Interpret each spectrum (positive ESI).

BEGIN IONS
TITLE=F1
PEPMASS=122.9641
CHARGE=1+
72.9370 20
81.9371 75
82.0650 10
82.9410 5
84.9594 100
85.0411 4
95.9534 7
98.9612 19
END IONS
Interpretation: Reads as inorganic or metal-containing ion. Elutes at 6.3 min.

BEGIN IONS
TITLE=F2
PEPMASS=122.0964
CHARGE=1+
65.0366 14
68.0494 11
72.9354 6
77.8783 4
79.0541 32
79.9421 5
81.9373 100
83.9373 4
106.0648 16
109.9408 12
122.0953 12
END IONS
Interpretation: Ion formula C8H12N+; adduct and structure open. Much of the strong signal is not assigned to this ion. Elutes at 6.3 min.

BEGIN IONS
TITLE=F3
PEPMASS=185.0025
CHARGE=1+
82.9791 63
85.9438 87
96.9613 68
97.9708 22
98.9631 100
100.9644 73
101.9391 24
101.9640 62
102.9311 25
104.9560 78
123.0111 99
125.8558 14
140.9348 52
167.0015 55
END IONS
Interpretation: Reads as inorganic or metal-containing ion. Elutes at 6.5 min.

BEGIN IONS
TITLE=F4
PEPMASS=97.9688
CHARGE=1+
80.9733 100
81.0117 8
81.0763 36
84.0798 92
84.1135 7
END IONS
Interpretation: Reads as inorganic or metal-containing ion. This scan alone may not settle the call. Elutes at 6.5 min.

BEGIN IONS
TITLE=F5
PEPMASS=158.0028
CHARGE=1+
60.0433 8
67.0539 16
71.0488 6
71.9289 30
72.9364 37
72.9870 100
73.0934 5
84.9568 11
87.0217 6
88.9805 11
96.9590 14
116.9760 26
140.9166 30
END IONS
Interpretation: Reads as inorganic or metal-containing ion. Elutes at 6.5 min.

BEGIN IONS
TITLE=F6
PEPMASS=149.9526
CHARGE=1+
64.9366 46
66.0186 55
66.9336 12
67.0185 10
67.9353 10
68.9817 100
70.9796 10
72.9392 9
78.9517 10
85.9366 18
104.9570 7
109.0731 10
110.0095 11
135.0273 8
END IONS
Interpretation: Reads as inorganic or metal-containing ion. Elutes at 6.5 min.

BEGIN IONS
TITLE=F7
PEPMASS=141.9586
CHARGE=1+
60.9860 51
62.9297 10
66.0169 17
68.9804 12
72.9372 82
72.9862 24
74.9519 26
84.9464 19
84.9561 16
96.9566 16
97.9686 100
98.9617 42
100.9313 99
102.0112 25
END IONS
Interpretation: Reads as inorganic or metal-containing ion. Elutes at 6.6 min.

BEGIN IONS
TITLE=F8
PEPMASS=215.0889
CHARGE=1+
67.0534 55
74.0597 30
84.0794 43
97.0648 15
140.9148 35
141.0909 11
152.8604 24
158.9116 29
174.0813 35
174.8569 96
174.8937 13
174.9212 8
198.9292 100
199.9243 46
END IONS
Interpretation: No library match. No confident formula. By mass alone: 74.0597 C3H8NO+, 67.0534 C5H7+. Elutes at 6.6 min.

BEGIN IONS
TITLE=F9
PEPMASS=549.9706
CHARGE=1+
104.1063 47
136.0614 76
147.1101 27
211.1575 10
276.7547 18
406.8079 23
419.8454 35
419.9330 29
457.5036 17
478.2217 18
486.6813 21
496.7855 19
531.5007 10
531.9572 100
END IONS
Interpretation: Reads as inorganic or metal-containing ion. Elutes at 6.6 min.

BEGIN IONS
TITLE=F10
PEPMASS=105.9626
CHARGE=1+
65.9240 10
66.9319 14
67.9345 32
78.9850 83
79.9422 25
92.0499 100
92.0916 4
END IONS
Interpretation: Reads as inorganic or metal-containing ion. Elutes at 6.6 min.

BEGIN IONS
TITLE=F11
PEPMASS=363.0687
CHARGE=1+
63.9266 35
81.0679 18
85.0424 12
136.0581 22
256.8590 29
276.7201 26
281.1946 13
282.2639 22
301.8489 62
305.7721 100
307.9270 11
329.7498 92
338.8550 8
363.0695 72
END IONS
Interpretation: Reads as inorganic or metal-containing ion. Elutes at 6.6 min.

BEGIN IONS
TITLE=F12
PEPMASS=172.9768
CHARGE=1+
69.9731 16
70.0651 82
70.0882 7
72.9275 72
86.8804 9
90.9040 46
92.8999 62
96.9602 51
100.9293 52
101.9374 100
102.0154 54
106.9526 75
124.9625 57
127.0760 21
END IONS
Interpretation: Reads as inorganic or metal-containing ion. Elutes at 6.7 min.

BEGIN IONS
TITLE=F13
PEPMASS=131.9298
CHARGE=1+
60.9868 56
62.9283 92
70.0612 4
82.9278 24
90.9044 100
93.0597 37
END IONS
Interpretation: Reads as inorganic or metal-containing ion. Elutes at 6.7 min.

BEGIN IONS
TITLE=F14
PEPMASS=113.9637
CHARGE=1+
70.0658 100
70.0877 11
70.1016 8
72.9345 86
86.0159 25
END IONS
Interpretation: Reads as inorganic or metal-containing ion. This scan alone may not settle the call. Elutes at 6.7 min.

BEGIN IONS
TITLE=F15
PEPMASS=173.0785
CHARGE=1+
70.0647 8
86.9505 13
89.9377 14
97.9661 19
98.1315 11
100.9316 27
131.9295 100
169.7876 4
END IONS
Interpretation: Reads as inorganic or metal-containing ion. This scan alone may not settle the call. Elutes at 6.7 min.

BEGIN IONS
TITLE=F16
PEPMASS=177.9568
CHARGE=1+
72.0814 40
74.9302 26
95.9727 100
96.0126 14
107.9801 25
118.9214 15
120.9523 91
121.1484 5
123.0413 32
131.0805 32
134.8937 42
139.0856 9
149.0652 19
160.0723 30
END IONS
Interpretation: Reads as inorganic or metal-containing ion. This scan alone may not settle the call. Elutes at 6.7 min.

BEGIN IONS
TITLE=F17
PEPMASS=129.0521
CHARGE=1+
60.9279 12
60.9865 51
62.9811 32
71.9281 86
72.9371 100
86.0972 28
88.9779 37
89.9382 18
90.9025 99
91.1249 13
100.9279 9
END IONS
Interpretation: Reads as inorganic or metal-containing ion. Elutes at 6.8 min.

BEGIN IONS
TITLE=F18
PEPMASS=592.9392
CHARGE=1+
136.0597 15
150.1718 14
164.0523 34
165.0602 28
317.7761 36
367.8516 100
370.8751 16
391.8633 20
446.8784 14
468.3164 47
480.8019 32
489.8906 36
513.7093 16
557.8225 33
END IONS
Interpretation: Reads as inorganic or metal-containing ion. Elutes at 6.8 min.

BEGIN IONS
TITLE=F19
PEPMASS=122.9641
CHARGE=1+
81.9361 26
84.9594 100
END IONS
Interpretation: Reads as inorganic or metal-containing ion. Elutes at 6.8 min.

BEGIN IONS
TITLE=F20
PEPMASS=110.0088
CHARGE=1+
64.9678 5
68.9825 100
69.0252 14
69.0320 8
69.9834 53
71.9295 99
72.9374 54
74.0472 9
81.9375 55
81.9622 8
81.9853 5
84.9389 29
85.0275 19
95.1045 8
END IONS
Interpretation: Reads as inorganic or metal-containing ion. This scan alone may not settle the call. Elutes at 6.8 min.

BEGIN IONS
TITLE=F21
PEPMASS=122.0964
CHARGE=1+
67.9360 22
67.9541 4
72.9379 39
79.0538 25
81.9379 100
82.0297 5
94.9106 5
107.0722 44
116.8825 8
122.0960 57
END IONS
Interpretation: Likely formula C8H11N ([M+H]+, ion C8H12N+). Much of the strong signal is not assigned to this ion. Elutes at 6.8 min.

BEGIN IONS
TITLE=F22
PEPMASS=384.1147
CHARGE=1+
85.0284 9 C4H5O2+
97.0277 26 C5H5O2+
100.9687 18
136.0595 9 C4H10NO4+
152.0537 15
167.9563 5
188.0565 5 C8H6N5O+
192.0472 9
234.0584 9
252.0732 100 C9H10N5O4+
253.0696 25
290.8670 8
342.9785 14
347.7830 7
END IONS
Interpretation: [M+H]+ of C14H17N5O8, probably S-N6-succinyladenosine, O=C(O)CC(Nc1ncnc2c1ncn2C1OC(CO)C(O)C1O)C(=O)O. Class: Purine nucleosides. Elutes at 6.8 min.
Ranked candidates for C14H17N5O8 [M+H]+: S-N6-succinyladenosine, O=C(O)CC(Nc1ncnc2c1ncn2C1OC(CO)C(O)C1O)C(=O)O (71%); other (29%)

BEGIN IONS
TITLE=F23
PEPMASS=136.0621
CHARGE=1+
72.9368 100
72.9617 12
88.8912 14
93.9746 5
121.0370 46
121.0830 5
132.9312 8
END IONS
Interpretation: Ion formula C5H6N5+; adduct and structure open. This scan alone may not settle the call. Much of the strong signal is not assigned to this ion. Elutes at 6.9 min.

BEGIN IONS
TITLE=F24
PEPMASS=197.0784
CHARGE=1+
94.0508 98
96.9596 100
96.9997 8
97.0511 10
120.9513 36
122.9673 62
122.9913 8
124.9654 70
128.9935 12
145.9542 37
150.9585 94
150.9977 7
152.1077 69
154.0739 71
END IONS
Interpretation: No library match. No confident formula. Mass differences fit HNCO to 154.0739. Elutes at 6.9 min.

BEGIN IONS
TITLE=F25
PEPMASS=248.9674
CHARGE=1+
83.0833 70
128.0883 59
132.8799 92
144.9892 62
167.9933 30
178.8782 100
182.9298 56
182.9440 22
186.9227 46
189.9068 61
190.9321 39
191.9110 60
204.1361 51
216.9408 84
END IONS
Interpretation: Reads as inorganic or metal-containing ion. Elutes at 6.9 min.

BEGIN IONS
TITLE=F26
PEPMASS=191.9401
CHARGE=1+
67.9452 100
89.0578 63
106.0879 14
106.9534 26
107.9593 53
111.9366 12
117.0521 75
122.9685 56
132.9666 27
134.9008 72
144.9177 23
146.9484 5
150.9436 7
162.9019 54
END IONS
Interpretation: Reads as inorganic or metal-containing ion. Elutes at 6.9 min.

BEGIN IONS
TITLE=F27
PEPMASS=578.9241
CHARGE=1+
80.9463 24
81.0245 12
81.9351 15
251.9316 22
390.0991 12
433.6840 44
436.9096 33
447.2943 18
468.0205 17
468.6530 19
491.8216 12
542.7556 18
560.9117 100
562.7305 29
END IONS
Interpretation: Reads as inorganic or metal-containing ion. Elutes at 6.9 min.

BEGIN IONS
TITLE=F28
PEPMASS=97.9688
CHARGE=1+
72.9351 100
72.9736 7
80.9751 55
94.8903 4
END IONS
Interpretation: Reads as inorganic or metal-containing ion. Elutes at 7.0 min.

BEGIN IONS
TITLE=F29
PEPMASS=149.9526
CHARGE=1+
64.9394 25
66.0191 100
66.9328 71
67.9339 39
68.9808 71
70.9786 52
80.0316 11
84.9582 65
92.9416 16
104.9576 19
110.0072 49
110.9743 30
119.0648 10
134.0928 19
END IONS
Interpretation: Reads as inorganic or metal-containing ion. This scan alone may not settle the call. Elutes at 7.0 min.

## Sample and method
Organism: Homo sapiens
MS platform: 6540 Q-TOF LC/MS
Treatment: unstimulated control
Time: 16 h
Material: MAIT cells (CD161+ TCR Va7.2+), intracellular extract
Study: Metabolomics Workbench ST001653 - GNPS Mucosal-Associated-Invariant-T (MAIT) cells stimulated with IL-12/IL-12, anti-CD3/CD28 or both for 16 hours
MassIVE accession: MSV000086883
